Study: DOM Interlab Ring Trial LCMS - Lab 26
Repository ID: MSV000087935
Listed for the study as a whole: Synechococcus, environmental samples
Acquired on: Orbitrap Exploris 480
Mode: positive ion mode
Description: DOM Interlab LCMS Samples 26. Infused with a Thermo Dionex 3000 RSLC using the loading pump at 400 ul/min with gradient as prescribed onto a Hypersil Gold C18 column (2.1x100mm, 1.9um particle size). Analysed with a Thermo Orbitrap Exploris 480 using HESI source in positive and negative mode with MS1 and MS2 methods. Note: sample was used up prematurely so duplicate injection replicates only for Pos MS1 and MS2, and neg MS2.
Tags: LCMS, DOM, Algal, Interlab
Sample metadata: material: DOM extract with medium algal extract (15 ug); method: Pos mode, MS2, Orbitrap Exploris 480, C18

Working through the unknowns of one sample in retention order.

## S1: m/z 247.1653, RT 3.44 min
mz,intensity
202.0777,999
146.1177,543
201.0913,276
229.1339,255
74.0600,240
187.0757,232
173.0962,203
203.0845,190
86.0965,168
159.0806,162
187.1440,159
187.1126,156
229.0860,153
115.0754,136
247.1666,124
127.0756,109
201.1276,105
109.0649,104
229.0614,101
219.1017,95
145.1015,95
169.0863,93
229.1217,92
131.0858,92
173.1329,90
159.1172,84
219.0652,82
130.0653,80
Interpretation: Ion formula probably C11H23N2O4+. This spectrum alone may not be enough to confirm it.

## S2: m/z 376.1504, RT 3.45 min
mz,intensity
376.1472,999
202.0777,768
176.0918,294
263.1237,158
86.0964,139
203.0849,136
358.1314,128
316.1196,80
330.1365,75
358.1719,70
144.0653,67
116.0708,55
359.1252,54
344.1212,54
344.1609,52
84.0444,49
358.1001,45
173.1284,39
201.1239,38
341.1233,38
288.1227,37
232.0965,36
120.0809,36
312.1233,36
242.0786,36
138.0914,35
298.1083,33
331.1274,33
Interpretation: Tentative formulas, best first: C18H22N3O6+ (score 0.75, explains 61%). The first would be C18H21N3O6 as [M+H]+. Assuming C18H22N3O6+: assigned ions: 298.1083 C17H16NO4+, 288.1227 C16H18NO4+, 232.0965 C13H14NO3+, 201.1239 C9H17N2O3+, 176.0918 C7H14NO4+, 173.1284 C8H17N2O2+, 144.0653 C6H10NO3+, 138.0914 C8H12NO+, 120.0809 C8H10N+, 116.0708 C5H10NO2+, 86.0964 C5H12N+, 84.0444 C4H6NO+.

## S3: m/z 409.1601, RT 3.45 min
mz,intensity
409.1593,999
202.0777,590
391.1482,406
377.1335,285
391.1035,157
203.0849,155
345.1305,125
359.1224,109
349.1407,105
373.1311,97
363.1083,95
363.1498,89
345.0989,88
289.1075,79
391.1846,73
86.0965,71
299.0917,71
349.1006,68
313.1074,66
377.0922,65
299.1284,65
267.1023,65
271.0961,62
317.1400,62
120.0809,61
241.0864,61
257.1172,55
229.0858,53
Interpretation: Precursor loses CH4O to 377.1335. By mass alone: 120.0809 C8H10N+, 86.0965 C5H12N+.

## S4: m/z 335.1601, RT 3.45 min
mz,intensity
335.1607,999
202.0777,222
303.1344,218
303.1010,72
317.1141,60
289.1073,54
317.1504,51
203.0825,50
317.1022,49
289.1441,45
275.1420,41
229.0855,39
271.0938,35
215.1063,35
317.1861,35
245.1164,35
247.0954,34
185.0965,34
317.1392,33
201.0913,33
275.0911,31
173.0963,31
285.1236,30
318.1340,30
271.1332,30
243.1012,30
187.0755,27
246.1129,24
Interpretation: Ion formula probably C17H23N2O5+. This spectrum alone may not be enough to confirm it. Confidence 0.71.
Annotated peaks: 173.0963 = C12H13O+; 185.0965 = C13H13O+; 187.0755 = C12H11O2+; 201.0913 = C13H13O2+; 215.1063 = C14H15O2+; 229.0855 = C14H13O3+; 243.1012 = C15H15O3+ (loss of C2H8N2O2); 245.1164 = C15H17O3+ (loss of C2H6N2O2); 246.1129 = C14H16NO3+ (loss of C3H7NO2); 275.0911 = C15H15O5+ (loss of C2H8N2); 285.1236 = C16H17N2O3+ (loss of CH6O2); 289.1073 = C16H17O5+ (loss of CH6N2); 303.1344 = C16H19N2O4+ (loss of CH4O); 317.1504 = C17H21N2O4+ (loss of H2O); 318.1340 = C17H20NO5+ (loss of NH3); 335.1607 = C17H23N2O5+ precursor

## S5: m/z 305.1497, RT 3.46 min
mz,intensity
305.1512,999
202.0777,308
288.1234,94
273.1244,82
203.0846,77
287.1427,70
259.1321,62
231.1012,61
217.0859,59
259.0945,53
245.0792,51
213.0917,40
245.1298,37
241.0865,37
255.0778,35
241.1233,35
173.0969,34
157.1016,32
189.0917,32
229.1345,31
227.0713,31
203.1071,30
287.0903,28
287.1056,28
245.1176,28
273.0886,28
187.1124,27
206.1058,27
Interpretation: Ion formula probably C16H21N2O4+.

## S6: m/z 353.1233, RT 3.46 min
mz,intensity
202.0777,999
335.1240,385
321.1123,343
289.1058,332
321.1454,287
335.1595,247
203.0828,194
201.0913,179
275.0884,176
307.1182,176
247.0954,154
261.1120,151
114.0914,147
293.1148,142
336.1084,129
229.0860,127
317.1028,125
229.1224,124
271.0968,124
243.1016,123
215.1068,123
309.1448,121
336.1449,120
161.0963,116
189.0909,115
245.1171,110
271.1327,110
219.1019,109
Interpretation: Ion C17H21O8+, likely [M+H]+ of C17H20O8; structure open. Confidence 0.85.
Annotated peaks: 161.0963 = C11H13O+; 189.0909 = C12H13O2+; 201.0913 = C13H13O2+; 215.1068 = C14H15O2+; 219.1019 = C13H15O3+; 229.0860 = C14H13O3+; 229.1224 = C15H17O2+; 243.1016 = C15H15O3+; 245.1171 = C15H17O3+; 261.1120 = C15H17O4+ (loss of C2H4O4); 271.0968 = C16H15O4+ (loss of CH6O4); 307.1182 = C16H19O6+ (loss of CH2O2); 317.1028 = C17H17O6+ (loss of 2 H2O)

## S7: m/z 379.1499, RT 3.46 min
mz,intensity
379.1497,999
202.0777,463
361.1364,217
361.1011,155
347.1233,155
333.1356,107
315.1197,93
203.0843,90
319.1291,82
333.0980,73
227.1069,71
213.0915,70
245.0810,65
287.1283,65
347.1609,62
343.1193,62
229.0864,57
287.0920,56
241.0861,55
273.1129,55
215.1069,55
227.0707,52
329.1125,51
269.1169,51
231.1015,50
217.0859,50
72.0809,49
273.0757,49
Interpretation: Probably not a sample metabolite as such: calcium adduct ion, CaC12H27N4O7+. Confidence 0.65.

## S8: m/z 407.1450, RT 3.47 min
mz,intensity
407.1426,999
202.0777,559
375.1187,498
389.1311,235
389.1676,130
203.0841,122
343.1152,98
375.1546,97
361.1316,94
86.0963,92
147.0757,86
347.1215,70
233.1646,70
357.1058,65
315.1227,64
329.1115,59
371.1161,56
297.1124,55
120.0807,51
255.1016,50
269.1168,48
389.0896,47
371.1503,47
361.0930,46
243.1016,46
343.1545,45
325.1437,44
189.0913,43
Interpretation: Precursor loses CH4O to 375.1187. By mass alone: 120.0807 C8H10N+, 86.0963 C5H12N+.

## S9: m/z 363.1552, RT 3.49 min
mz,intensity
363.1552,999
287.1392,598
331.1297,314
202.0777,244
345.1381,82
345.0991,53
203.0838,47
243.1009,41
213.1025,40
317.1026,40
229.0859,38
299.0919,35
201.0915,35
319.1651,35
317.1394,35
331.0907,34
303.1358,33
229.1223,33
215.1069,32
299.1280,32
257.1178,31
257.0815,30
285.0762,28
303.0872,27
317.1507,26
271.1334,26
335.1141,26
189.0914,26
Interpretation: Ion C18H23N2O6+, likely [M+H]+ of C18H22N2O6; structure open. Confidence 0.86.
Annotated peaks: 189.0914 = C12H13O2+; 201.0915 = C13H13O2+; 213.1025 = C13H13N2O+; 215.1069 = C14H15O2+; 229.0859 = C14H13O3+; 229.1223 = C15H17O2+; 243.1009 = C15H15O3+; 257.0815 = C15H13O4+; 257.1178 = C16H17O3+; 271.1334 = C17H19O3+ (loss of CH4N2O3); 285.0762 = C16H13O5+ (loss of C2H10N2O); 287.1392 = C16H19N2O3+ (loss of C2H4O3); 299.0919 = C17H15O5+ (loss of CH8N2O); 303.0872 = C16H15O6+ (loss of C2H8N2); 317.1026 = C17H17O6+ (loss of CH6N2); 319.1651 = C17H23N2O4+ (loss of CO2); 331.1297 = C17H19N2O5+ (loss of CH4O); 363.1552 = C18H23N2O6+ precursor

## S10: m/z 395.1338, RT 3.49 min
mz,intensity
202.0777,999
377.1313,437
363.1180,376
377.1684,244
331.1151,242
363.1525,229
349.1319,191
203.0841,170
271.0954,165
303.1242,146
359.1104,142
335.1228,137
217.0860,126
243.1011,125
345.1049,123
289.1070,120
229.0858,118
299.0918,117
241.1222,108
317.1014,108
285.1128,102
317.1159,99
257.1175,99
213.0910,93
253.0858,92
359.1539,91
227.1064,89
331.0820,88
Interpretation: No confident match or formula.

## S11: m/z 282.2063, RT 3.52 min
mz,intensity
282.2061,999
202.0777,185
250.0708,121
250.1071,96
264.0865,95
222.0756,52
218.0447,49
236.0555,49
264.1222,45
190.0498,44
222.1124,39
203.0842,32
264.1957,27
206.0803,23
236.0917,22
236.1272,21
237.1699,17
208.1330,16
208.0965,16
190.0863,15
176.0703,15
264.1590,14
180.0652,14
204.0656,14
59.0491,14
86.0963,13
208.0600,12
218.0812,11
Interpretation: Ion formula probably C16H28NO3+.

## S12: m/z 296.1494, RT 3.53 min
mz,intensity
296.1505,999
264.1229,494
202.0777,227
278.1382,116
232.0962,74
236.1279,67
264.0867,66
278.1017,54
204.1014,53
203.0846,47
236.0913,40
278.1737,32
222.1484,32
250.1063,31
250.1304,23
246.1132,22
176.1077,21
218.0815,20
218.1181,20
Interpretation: Ion C15H22NO5+, likely [M+H]+ of C15H21NO5; structure open. Confidence 0.87.
Annotated peaks: 176.1077 = C11H14NO+; 204.1014 = C12H14NO2+ (loss of C3H8O3); 218.0815 = C12H12NO3+ (loss of C3H10O2); 218.1181 = C13H16NO2+ (loss of C2H6O3); 222.1484 = C13H20NO2+ (loss of C2H2O3); 232.0962 = C13H14NO3+ (loss of C2H8O2); 236.0913 = C12H14NO4+ (loss of C3H8O); 236.1279 = C13H18NO3+ (loss of C2H4O2); 246.1132 = C14H16NO3+ (loss of CH6O2); 264.1229 = C14H18NO4+ (loss of CH4O); 278.1382 = C15H20NO4+ (loss of H2O); 296.1505 = C15H22NO5+ precursor

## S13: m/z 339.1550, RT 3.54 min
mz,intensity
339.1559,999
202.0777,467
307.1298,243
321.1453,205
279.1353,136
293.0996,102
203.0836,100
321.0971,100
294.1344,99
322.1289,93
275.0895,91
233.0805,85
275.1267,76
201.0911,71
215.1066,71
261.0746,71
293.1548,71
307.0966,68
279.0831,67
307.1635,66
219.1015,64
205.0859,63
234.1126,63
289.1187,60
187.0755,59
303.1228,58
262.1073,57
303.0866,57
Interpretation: The ion is C16H23N2O6+. This ion alone may not settle the call. Confidence 0.95.
Annotated peaks: 187.0755 = C12H11O2+; 201.0911 = C13H13O2+; 205.0859 = C12H13O3+; 215.1066 = C14H15O2+; 219.1015 = C13H15O3+; 233.0805 = C13H13O4+; 234.1126 = C13H16NO3+; 262.1073 = C14H16NO4+ (loss of C2H7NO2); 289.1187 = C15H17N2O4+ (loss of CH6O2); 294.1344 = C15H20NO5+ (loss of CH3NO); 307.1298 = C15H19N2O5+ (loss of CH4O); 321.1453 = C16H21N2O5+ (loss of H2O); 322.1289 = C16H20NO6+ (loss of NH3); 339.1559 = C16H23N2O6+ precursor

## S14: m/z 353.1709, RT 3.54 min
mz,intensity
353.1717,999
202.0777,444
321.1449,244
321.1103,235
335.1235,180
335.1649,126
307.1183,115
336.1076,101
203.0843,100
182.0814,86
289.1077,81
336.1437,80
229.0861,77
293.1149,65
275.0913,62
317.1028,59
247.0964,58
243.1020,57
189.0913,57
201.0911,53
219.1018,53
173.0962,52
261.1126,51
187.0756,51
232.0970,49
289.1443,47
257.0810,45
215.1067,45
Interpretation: Probably not a sample metabolite as such: calcium adduct ion, CaC11H29N4O6+. Confidence 0.61.

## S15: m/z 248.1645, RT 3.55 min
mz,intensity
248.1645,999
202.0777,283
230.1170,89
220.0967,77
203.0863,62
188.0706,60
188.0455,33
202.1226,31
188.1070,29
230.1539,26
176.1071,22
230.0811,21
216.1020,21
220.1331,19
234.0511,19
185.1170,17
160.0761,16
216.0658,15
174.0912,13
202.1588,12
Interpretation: Ion formula probably C15H22NO2+.

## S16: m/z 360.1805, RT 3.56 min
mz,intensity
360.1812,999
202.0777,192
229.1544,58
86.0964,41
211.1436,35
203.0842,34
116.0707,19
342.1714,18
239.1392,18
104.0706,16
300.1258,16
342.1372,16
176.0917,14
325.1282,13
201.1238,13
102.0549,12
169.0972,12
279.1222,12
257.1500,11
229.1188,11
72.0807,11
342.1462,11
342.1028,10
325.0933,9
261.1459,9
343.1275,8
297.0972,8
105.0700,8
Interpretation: Ion formula probably C20H26NO5+. This spectrum alone may not be enough to confirm it.

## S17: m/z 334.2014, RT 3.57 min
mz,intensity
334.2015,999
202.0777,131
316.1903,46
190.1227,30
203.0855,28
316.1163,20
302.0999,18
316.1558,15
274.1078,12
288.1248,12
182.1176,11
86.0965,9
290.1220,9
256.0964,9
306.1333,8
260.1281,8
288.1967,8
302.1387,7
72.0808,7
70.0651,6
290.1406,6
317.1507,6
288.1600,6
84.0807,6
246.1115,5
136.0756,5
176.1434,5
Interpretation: Ion formula probably C19H28NO4+. Confidence 0.60.
Ranked candidates for C19H27NO4 [M+H]+: 50% Drotebanol, COc1ccc2c(c1OC)C13CCN(C)C(C2)C1(O)CCC(O)C3; 50% something else
Annotated peaks: 70.0651 = C4H8N+; 72.0808 = C4H10N+; 84.0807 = C5H10N+; 86.0965 = C5H12N+; 136.0756 = C8H10NO+; 176.1434 = C12H18N+; 182.1176 = C10H16NO2+; 190.1227 = C12H16NO+; 246.1115 = C14H16NO3+ (loss of C5H12O); 260.1281 = C15H18NO3+ (loss of C4H10O); 288.1600 = C17H22NO3+ (loss of C2H6O); 288.1967 = C18H26NO2+ (loss of CH2O2); 316.1903 = C19H26NO3+ (loss of H2O); 334.2015 = C19H28NO4+ precursor

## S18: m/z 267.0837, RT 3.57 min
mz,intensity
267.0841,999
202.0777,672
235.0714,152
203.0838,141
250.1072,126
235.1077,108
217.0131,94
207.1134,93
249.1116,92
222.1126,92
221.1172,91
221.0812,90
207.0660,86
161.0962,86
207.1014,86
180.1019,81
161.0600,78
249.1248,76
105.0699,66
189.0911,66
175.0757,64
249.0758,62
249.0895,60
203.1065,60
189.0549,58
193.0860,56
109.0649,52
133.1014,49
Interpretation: Probably not a sample metabolite as such: calcium adduct ion, CaC11H19N2OS+. Confidence 0.51.

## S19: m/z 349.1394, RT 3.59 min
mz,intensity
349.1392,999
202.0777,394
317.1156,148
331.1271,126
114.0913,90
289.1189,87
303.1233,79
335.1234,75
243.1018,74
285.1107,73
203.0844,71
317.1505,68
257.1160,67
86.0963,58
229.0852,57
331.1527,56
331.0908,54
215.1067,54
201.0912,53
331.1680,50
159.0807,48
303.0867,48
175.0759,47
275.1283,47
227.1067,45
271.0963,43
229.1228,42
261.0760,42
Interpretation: Ion formula probably C17H21N2O6+. Confidence 0.54.
Annotated peaks: 86.0963 = C5H12N+; 114.0913 = C6H12NO+; 159.0807 = C11H11O+; 175.0759 = C11H11O2+; 201.0912 = C13H13O2+; 215.1067 = C14H15O2+; 227.1067 = C15H15O2+; 229.0852 = C14H13O3+; 229.1228 = C15H17O2+; 243.1018 = C15H15O3+; 261.0760 = C14H13O5+ (loss of C3H8N2O); 271.0963 = C16H15O4+ (loss of CH6N2O2); 275.1283 = C16H19O4+ (loss of CH2N2O2); 289.1189 = C15H17N2O4+ (loss of C2H4O2); 303.0867 = C16H15O6+ (loss of CH6N2); 335.1234 = C16H19N2O6+ (loss of CH2); 349.1392 = C17H21N2O6+ precursor
